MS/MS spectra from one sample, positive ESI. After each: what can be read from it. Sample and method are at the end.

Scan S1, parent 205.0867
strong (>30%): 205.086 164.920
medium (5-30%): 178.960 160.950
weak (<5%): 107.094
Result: Likely inorganic or metal-containing ion. A better scan would help confirm this. tR 0.1 min.

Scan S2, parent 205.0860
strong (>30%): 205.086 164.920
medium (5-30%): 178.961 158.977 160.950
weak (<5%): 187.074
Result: Ion formula probably C12H13O3+. A better scan would help confirm this. tR 0.7 min.

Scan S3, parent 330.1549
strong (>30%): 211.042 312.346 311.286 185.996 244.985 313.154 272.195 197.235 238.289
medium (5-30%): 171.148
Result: Ion formula probably C16H20N5O3+. A better scan would help confirm this. Some main peaks are unassigned, so the spectrum may be mixed. tR 0.8 min.

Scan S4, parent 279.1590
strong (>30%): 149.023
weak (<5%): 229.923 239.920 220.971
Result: Likely formula C16H22O4 ([M+H]+, ion C16H23O4+). A better scan would help confirm this. tR 1.1 min.
Peak formulas, by exact mass: 149.023: C8H5O3+
Possible structures for C16H22O4 [M+H]+ (probability): 29% Dibutyl phthalate, CCCCOC(=O)c1ccccc1C(=O)OCCCC; 9% Diisobutyl phthalate, CC(C)COC(=O)c1ccccc1C(=O)OCC(C)C; 6% MEHP, CCCCC(CC)COC(=O)c1ccccc1C(=O)O; 4% Octyl hydrogen phthalate, CCCCCCCCOC(=O)c1ccccc1C(=O)O; 52% other

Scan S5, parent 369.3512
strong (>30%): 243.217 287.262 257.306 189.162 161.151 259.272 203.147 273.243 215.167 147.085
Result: Ion formula C27H45+; adduct and structure open. A better scan would help confirm this. Some main peaks are unassigned, so the spectrum may be mixed. tR 1.3 min.

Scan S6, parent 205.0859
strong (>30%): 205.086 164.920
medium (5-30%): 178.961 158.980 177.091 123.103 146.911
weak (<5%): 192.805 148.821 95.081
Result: Ion formula probably C12H13O3+. A better scan would help confirm this. tR 1.3 min.

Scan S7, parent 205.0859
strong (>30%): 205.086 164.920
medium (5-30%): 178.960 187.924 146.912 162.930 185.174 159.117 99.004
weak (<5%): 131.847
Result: Likely inorganic or metal-containing ion. tR 1.8 min.

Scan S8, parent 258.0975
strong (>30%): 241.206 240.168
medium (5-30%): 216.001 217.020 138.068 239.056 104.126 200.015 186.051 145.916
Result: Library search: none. Formula: undetermined. tR 1.9 min.

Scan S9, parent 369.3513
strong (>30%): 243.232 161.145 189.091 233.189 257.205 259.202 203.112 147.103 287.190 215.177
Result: Ion formula probably C27H45+. A better scan would help confirm this. Some main peaks are unassigned, so the spectrum may be mixed. tR 1.9 min.

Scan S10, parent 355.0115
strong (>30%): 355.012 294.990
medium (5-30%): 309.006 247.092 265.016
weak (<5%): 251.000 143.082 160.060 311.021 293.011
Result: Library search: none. Formula: undetermined. Mass differences fit CH2O2 to 309.006, C2H4O2 to 294.990. Fragments with one fitting formula: 143.082 C6H11N2O2+. tR 2.1 min.

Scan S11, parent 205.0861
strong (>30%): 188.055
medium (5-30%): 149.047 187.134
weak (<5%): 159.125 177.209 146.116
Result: Ion formula probably C12H13O3+. A better scan would help confirm this. Some main peaks are unassigned, so the spectrum may be mixed. tR 2.3 min.

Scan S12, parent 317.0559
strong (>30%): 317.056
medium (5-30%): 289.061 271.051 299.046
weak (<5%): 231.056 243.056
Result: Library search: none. Ranked ion formulas (unconfirmed): C13H14N2NaO4S+ 0.24; C15H10FN2O5+ 0.20; C17H14ClO4+ 0.10. Mass differences fit H2O to 299.046, CO to 289.061, CH2O2 to 271.051. tR 2.3 min.

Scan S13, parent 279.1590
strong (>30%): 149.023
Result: Likely formula C16H22O4 ([M+H]+, ion C16H23O4+). Class: Benzene and substituted derivatives. tR 2.3 min.
Peak formulas, by exact mass: 149.023: C8H5O3+
Possible structures for C16H22O4 [M+H]+ (probability): 27% Dibutyl phthalate, CCCCOC(=O)c1ccccc1C(=O)OCCCC; 5% Diisobutyl phthalate, CC(C)COC(=O)c1ccccc1C(=O)OCC(C)C; 4% Octyl hydrogen phthalate, CCCCCCCCOC(=O)c1ccccc1C(=O)O; 64% other

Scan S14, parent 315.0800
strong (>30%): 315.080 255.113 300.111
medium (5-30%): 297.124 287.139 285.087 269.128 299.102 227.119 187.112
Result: Ion formula probably C10H16N2NaO8+. Another ion of the same compound would help confirm this. tR 2.4 min.

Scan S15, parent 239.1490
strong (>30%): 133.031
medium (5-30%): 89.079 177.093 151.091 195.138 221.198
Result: Ion formula C10H23O6+; adduct and structure open. A better scan would help confirm this. Some main peaks are unassigned, so the spectrum may be mixed. tR 2.4 min.

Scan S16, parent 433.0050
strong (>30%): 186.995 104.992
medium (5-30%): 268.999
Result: Probably not a sample metabolite as such: salt cluster ion, C10H15O10Na6+. tR 2.6 min.

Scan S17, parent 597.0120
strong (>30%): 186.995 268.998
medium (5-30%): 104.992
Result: Probably not a sample metabolite as such: salt cluster ion, C14H21O14Na8+. tR 2.6 min.

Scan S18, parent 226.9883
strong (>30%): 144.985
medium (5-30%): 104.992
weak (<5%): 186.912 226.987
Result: Probably not a sample metabolite as such: salt cluster ion, C4H7O5Na4+. tR 2.6 min.

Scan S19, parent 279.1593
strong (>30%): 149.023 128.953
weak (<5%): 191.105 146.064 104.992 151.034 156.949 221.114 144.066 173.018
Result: Ion formula probably C16H23O4+. Class: Benzene and substituted derivatives. A better scan would help confirm this. tR 2.7 min.
Peak formulas, by exact mass: 149.023: C8H5O3+
Possible structures for C16H22O4 [M+H]+ (probability): 22% Dibutyl phthalate, CCCCOC(=O)c1ccccc1C(=O)OCCCC; 4% Octyl hydrogen phthalate, CCCCCCCCOC(=O)c1ccccc1C(=O)O; 3% Diisobutyl phthalate, CC(C)COC(=O)c1ccccc1C(=O)OCC(C)C; 71% other

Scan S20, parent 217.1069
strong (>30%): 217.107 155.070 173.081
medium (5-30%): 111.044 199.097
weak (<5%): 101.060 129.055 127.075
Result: Ion formula probably C10H17O5+. The call may need more than this one scan. tR 2.7 min.
Peak formulas, by exact mass: 101.060: C5H9O2+; 111.044: C6H7O2+; 155.070: C8H11O3+ (loss of C2H6O2); 173.081: C8H13O4+ (loss of C2H4O); 199.097: C10H15O4+ (loss of H2O); 217.107: precursor
Possible structures (probability): 23% Lactone G (AA-DEG), O=C1CCCCC(=O)OCCOCCO1 as [M+H]+; 9% bis(2-hydroxyethyl) hexanedioate, O=C(CCCCC(=O)OCCO)OCCO as [M+H-H2O]+; 68% other

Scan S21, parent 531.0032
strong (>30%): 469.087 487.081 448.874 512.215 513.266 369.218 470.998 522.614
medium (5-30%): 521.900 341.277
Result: Likely inorganic or metal-containing ion. A better scan would help confirm this. tR 2.8 min.

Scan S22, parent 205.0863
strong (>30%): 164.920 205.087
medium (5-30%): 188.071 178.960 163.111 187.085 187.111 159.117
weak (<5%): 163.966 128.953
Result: Ion formula probably C12H13O3+. A better scan would help confirm this. tR 2.8 min.

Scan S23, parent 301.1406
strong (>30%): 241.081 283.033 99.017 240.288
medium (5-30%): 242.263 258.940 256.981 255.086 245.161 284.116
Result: Ion formula C16H22NaO4+; adduct and structure open. Another ion of the same compound would help confirm this. tR 3.1 min.

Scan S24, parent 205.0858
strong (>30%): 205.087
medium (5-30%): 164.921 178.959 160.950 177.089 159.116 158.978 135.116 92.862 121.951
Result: Ion formula probably C12H13O3+. A better scan would help confirm this. tR 3.5 min.

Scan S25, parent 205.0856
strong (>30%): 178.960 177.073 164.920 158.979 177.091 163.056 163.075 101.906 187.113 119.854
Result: Ion formula C12H13O3+; adduct and structure open. A better scan would help confirm this. tR 3.9 min.

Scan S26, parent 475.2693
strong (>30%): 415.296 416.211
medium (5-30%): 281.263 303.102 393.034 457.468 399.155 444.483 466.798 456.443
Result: Ion formula probably C28H35N4O3+. A better scan would help confirm this. Some main peaks are unassigned, so the spectrum may be mixed. tR 4.0 min.

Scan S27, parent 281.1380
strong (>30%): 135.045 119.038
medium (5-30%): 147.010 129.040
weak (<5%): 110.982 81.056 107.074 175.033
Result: Ion formula C15H21O5+; adduct and structure open. A better scan would help confirm this. tR 4.1 min.

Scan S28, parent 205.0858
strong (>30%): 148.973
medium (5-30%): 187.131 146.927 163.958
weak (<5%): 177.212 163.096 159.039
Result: Ion formula probably C12H13O3+. A better scan would help confirm this. Some main peaks are unassigned, so the spectrum may be mixed. tR 4.6 min.

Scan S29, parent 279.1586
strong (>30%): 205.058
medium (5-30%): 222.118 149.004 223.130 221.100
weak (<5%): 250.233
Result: Ion formula probably C16H23O4+. A better scan would help confirm this. Some main peaks are unassigned, so the spectrum may be mixed. tR 4.7 min.

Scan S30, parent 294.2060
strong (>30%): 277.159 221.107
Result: Ion formula probably C17H28NO3+. Some main peaks are unassigned, so the spectrum may be mixed. tR 4.8 min.

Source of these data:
Source: Homo sapiens
Sample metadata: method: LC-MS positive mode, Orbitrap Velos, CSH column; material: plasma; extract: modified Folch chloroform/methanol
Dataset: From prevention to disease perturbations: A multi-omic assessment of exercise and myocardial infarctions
